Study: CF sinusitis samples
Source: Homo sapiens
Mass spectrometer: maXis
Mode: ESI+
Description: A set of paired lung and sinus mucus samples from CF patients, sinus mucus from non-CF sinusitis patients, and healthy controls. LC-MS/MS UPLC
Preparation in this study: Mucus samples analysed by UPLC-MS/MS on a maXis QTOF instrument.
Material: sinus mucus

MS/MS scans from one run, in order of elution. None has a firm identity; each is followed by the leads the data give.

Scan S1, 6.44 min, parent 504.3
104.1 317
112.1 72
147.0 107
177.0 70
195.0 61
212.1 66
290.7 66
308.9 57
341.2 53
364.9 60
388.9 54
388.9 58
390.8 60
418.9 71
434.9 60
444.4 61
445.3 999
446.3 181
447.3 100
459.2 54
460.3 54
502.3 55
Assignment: Ion formula probably C24H52NNaO6P+. A better scan would help confirm this. Estimated probability 0.70.

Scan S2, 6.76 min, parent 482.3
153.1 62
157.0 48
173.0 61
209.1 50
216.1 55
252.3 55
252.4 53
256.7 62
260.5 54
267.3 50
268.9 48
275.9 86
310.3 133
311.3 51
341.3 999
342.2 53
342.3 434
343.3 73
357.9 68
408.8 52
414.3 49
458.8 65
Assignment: Ion formula probably C23H49NO7P+. This ion alone may not settle the call. Estimated probability 0.84.

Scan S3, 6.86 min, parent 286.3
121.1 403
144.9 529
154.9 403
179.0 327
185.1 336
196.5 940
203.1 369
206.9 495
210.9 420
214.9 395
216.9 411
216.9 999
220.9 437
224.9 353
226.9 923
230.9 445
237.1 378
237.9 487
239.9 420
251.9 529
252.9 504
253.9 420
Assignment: Ion formula probably C18H40NO+. A better scan would help confirm this.

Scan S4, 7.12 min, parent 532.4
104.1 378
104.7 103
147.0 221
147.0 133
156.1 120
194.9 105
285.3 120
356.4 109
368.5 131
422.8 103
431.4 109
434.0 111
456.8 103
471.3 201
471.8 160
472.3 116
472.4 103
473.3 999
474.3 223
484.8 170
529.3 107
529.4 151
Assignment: The ion is C26H56NNaO6P+. A better scan would help confirm this.

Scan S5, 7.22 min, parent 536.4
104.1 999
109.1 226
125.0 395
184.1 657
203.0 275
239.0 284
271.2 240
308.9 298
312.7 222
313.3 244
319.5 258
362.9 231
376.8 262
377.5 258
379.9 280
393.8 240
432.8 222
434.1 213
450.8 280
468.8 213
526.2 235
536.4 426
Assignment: Ion formula probably C28H59NO6P+. A better scan would help confirm this.

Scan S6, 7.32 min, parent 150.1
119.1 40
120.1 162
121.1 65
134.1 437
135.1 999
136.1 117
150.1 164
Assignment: Ion formula probably C10H16N+. A better scan would help confirm this. Estimated probability 0.83.

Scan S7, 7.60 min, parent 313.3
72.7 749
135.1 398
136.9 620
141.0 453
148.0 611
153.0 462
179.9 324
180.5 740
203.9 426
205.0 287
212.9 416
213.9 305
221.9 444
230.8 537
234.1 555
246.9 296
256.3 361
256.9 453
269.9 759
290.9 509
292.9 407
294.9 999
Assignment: Ion formula probably C19H37O3+. This ion alone may not settle the call.

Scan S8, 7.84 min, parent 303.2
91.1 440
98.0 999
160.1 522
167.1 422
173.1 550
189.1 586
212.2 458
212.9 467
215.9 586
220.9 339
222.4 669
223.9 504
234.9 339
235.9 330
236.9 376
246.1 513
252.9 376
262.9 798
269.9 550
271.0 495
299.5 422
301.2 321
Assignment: Ion formula probably C18H32NaO2+. This ion alone may not settle the call.

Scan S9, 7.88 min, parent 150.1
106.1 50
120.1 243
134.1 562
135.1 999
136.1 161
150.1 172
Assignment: Ion formula probably C10H16N+. A better scan would help confirm this. Estimated probability 0.72.

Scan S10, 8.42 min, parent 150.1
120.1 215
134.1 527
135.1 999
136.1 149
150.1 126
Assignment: Ion formula probably C10H16N+. A better scan would help confirm this. Estimated probability 0.60.

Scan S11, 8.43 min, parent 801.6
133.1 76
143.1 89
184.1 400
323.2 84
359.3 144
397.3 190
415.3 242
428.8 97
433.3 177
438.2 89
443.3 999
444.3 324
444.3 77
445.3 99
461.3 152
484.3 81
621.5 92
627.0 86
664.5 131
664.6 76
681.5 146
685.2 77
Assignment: Ion formula probably C43H82N2O9P+. A better scan would help confirm this.

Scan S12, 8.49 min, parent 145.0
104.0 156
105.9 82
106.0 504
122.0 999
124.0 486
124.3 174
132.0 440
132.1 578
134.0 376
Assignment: Ion formula probably C5H2N2NaS+. This spectrum alone may not be enough to confirm it.

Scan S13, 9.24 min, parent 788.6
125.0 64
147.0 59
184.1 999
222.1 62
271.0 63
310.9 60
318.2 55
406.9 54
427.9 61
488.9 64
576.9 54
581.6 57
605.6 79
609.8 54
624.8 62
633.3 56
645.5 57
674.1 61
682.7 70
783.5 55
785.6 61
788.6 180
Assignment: Tentatively the lipid PC 36:1 (C44H86NO8P, [M+H]+). A better scan would help confirm this. Estimated probability 0.68.

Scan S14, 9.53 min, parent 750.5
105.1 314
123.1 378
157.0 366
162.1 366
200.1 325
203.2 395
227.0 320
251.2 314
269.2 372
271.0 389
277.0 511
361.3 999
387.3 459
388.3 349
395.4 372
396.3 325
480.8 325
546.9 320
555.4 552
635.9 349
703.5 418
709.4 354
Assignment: Ion formula probably C43H77NO7P+. A better scan would help confirm this.

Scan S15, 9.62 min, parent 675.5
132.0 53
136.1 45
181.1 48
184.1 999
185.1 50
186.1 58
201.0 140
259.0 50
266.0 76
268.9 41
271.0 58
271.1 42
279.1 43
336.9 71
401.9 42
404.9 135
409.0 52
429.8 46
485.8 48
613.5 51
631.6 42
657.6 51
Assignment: C37H76N2O6P+; most likely C37H75N2O6P as [M+H]+. No structure assigned. A better scan would help confirm this. Estimated probability 0.79.

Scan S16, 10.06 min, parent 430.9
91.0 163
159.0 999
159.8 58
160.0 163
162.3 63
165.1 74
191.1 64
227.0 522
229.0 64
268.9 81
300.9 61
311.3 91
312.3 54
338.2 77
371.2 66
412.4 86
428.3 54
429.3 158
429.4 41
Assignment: Reads as inorganic or metal-containing ion. A better scan would help confirm this. Estimated probability 0.62.

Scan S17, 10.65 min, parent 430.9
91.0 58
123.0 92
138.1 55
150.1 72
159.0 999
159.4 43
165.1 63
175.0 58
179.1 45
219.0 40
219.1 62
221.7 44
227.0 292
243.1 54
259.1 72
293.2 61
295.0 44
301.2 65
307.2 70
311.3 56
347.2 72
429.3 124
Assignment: Reads as inorganic or metal-containing ion. A better scan would help confirm this. Estimated probability 0.73.

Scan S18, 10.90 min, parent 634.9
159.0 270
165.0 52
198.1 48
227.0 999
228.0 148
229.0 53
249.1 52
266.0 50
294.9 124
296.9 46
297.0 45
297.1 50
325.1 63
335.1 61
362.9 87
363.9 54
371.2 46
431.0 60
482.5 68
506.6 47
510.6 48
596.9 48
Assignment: Reads as inorganic or metal-containing ion. A better scan would help confirm this. Estimated probability 0.77.

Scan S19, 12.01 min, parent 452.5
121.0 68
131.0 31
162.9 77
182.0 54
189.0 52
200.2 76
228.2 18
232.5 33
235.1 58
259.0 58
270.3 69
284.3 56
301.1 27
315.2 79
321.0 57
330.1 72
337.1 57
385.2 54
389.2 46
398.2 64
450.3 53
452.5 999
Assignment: Ion formula probably C30H62NO+. A better scan would help confirm this.

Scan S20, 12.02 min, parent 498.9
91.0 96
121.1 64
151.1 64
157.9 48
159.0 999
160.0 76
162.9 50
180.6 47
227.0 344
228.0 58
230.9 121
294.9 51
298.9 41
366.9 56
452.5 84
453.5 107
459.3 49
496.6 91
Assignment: Reads as inorganic or metal-containing ion. A better scan would help confirm this. Estimated probability 0.72.

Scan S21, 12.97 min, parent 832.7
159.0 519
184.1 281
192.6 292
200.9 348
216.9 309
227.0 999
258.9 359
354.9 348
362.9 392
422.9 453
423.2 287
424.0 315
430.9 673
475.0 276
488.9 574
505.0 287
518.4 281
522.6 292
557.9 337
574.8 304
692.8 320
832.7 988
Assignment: Ion formula probably C48H91NNaO8+. This ion alone may not settle the call.

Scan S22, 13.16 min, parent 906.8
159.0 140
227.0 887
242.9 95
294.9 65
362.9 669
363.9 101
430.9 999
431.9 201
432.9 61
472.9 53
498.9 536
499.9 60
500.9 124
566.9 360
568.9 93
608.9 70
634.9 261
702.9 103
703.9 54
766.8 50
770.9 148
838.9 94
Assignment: Probably not a sample metabolite as such: salt cluster ion, C13H13O26Na14+. A better scan would help confirm this. Estimated probability 0.88.
